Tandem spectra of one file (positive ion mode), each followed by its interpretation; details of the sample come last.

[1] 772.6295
strong (>30%): 592.5672 [C38H74NO3+ (loss of C6H12O6)] 593.5691 610.5775 [C38H76NO4+ (loss of C6H10O5)]
medium (5-30%): 264.2696 [C18H34N+] 282.2801 [C18H36NO+] 328.3213 [C20H42NO2+] 574.5560 [C38H72NO2+ (loss of C6H14O7)] 594.5736 611.5813
weak (<5%): 247.2429 [C18H31+] 283.2840 300.2885 521.3093 612.5809
Ion C44H86NO9+, likely [M+H]+ of C44H85NO9; structure open. Class: Sphingolipids. Confidence 0.99. Observed at 11.2 min.

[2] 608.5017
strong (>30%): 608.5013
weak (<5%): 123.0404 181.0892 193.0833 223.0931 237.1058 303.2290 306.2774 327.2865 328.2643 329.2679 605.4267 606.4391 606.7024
Composition C38H67NNaO3+; not identified further. This ion alone may not settle the call. Observed at 11.4 min.

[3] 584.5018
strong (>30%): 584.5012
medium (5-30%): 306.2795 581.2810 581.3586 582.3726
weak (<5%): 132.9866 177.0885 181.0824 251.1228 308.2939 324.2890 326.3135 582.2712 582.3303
Tentative composition C36H67NNaO3+. This ion alone may not settle the call. Observed at 11.9 min.

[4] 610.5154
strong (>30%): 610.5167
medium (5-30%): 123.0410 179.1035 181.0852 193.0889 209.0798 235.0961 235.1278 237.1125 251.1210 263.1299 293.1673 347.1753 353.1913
Tentative composition C38H69NNaO3+. This ion alone may not settle the call. Observed at 11.9 min.

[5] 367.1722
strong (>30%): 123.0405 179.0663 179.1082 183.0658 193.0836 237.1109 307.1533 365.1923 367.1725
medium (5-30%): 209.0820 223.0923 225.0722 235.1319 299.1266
Tentative composition C17H28NaO7+. This spectrum alone may not be enough to confirm it. Observed at 13.0 min.

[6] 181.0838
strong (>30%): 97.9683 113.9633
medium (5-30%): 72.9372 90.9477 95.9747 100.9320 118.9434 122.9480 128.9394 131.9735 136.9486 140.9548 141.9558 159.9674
Reads as inorganic or metal-containing ion. Confidence 0.80. Observed at 13.7 min.

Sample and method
Source given for the study: food metagenome
Instrument: maXis
Preparation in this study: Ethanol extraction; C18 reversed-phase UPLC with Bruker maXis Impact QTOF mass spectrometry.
Extract: ethanol
Method: C18 RP-UPLC, Bruker maXis Impact QTOF
Material: food
Project: ONR - Human Diet - QTOF
